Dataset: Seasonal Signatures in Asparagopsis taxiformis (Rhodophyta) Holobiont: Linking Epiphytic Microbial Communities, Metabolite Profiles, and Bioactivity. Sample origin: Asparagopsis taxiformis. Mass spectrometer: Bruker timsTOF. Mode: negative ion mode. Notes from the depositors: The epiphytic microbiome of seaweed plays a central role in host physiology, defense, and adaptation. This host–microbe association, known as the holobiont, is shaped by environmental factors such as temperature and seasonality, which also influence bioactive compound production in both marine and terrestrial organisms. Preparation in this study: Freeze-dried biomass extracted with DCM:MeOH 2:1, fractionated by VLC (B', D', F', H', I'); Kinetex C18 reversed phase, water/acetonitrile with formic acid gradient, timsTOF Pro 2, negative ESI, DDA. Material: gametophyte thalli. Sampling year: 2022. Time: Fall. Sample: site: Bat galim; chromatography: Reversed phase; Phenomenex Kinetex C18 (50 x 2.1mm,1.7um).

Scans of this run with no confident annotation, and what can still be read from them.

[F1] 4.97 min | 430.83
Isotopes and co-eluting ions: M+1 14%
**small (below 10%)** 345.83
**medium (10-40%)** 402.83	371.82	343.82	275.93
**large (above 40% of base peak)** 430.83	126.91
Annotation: Reads as inorganic or metal-containing ion. This scan alone may not settle the call.

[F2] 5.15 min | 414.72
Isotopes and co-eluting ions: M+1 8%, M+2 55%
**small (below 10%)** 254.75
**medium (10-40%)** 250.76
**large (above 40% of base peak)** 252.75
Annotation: Reads as inorganic or metal-containing ion. This scan alone may not settle the call.

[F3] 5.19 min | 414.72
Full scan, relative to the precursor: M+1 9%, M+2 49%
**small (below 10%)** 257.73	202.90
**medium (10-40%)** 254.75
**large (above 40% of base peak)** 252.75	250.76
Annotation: Reads as inorganic or metal-containing ion. This scan alone may not settle the call.

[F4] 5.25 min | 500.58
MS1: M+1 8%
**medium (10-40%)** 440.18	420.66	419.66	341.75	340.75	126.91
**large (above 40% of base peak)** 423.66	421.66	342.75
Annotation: Reads as inorganic or metal-containing ion. This scan alone may not settle the call.

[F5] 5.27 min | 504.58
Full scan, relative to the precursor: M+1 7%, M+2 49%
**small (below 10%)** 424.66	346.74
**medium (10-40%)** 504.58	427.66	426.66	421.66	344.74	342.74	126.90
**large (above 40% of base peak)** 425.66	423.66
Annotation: Reads as inorganic or metal-containing ion. This scan alone may not settle the call.

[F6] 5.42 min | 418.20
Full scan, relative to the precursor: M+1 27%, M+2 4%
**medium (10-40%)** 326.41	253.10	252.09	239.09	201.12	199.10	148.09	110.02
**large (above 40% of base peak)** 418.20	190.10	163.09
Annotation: Best ion formula, uncertain: C22H24N7O2-. This scan alone may not settle the call.
Possible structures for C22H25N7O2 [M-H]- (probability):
  Cn1cc(-c2[nH]c3cc(NC(=O)C(N)C4CCCCC4)cc4c3c2C=NNC4=O)cn1 (24%)
  Cc1n[nH]c(C)c1Cc1c(C(=O)N2CCC(c3ccnc4ccnn34)CC2)noc1C (3%)
  something else (73%)

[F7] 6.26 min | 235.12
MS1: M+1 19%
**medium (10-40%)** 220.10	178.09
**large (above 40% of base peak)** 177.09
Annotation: Best ion formula, uncertain: C11H15N4O2-. This scan alone may not settle the call.

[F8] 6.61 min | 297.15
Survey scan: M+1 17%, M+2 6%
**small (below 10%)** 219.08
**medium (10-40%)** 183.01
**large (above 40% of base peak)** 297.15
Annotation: Composition C16H25O3S-; not identified further. This scan alone may not settle the call.

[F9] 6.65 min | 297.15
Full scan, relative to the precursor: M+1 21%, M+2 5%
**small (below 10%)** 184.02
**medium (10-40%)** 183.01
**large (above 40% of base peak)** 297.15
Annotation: C16H25O3S-; most likely C16H26O3S as [M-H]-. No structure assigned. This scan alone may not settle the call.

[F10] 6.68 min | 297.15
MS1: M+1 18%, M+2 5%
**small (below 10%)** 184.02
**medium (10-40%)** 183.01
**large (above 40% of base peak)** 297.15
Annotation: Tentatively C10-LAS, CCCCCCC(CCC)c1ccc(S(=O)(=O)O)cc1 or a related isomer (C16H26O3S, [M-H]-). This scan alone may not settle the call.

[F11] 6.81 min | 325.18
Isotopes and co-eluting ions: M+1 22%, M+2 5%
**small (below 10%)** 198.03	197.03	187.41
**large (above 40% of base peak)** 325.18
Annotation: C18H29O3S-; most likely C18H30O3S as [M-H]-. No structure assigned. Class: Benzene and substituted derivatives. This scan alone may not settle the call.

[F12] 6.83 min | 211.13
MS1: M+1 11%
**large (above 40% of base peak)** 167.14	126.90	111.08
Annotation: C12H19O3-; most likely C12H20O3 as [M-H]-. No structure assigned. This scan alone may not settle the call.

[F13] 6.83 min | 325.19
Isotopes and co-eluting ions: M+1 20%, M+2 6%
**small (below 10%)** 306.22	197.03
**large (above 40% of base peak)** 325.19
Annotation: Composition C18H29O3S-; not identified further. This scan alone may not settle the call.

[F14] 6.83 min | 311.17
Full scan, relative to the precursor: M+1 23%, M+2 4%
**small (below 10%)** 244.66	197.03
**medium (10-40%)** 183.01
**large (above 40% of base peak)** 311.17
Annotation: C17H27O3S-; most likely C17H28O3S as [M-H]-. No structure assigned. This scan alone may not settle the call.
Possible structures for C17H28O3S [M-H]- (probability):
  4-undecylbenzenesulfonic acid, CCCCCCCCCCCc1ccc(S(=O)(=O)O)cc1 (42%)
  C11-LAS, CCCCCCC(CCCC)c1ccc(S(=O)(=O)O)cc1 (8%)
  4-undecan-3-ylbenzenesulfonic acid, CCCCCCCCC(CC)c1ccc(S(=O)(=O)O)cc1 (4%)
  something else (46%)

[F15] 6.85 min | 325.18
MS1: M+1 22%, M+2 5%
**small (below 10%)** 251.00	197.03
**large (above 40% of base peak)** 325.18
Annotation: Composition C18H29O3S-; not identified further. This scan alone may not settle the call.

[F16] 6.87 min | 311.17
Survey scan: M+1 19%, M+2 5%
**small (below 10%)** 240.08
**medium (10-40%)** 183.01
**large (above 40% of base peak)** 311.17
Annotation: Composition C17H27O3S-; not identified further. This scan alone may not settle the call.

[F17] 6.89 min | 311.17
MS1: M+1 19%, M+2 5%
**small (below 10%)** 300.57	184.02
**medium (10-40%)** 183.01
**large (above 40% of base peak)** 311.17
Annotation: C17H27O3S-; most likely C17H28O3S as [M-H]-. No structure assigned. Class: Benzene and substituted derivatives. This scan alone may not settle the call.
Possible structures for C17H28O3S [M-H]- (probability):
  4-undecan-3-ylbenzenesulfonic acid, CCCCCCCCC(CC)c1ccc(S(=O)(=O)O)cc1 (12%)
  4-undecan-6-ylbenzenesulfonic acid, CCCCCC(CCCCC)c1ccc(S(=O)(=O)O)cc1 (10%)
  C11-LAS, CCCCCCC(CCCC)c1ccc(S(=O)(=O)O)cc1 (6%)
  4-undecan-2-ylbenzenesulfonic acid, CCCCCCCCCC(C)c1ccc(S(=O)(=O)O)cc1 (6%)
  something else (66%)

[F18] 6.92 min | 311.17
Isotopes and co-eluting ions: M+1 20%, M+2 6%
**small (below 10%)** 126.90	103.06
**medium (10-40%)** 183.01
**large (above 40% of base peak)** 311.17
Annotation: C17H27O3S-; most likely C17H28O3S as [M-H]-. No structure assigned. Class: Benzene and substituted derivatives. This scan alone may not settle the call.
Possible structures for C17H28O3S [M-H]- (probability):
  4-undecylbenzenesulfonic acid, CCCCCCCCCCCc1ccc(S(=O)(=O)O)cc1 (47%)
  4-undecan-3-ylbenzenesulfonic acid, CCCCCCCCC(CC)c1ccc(S(=O)(=O)O)cc1 (6%)
  C11-LAS, CCCCCCC(CCCC)c1ccc(S(=O)(=O)O)cc1 (4%)
  something else (43%)

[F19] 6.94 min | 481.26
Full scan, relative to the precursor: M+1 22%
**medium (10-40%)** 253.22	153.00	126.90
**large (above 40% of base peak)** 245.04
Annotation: Probably LPG 16:1, C22H43O9P, as [M-H]-. This scan alone may not settle the call.
